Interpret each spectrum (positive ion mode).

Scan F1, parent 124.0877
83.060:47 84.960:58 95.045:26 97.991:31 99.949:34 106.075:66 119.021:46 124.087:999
Ion formula C6H10N3+; adduct and structure open. A better scan would help confirm this. Observed at 5.3 min.

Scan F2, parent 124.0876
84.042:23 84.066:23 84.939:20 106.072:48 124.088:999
Best ion formula, uncertain: C6H10N3+. A better scan would help confirm this. Observed at 5.3 min.

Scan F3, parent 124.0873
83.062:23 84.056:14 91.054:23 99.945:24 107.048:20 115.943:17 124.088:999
Ion formula C6H10N3+; adduct and structure open. Observed at 5.3 min.

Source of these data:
Sample origin: Escherichia coli
Acquired on: maXis 4G
Preparation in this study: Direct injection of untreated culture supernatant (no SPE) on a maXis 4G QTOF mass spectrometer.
Setting: American Gut bloom isolates
Extract: untreated, no SPE
Material: culture supernatant
Method: direct injection, maXis 4G
Title: AMG Bloom Attack untreated supernatant
Tags: bloom, bacteria, cultures
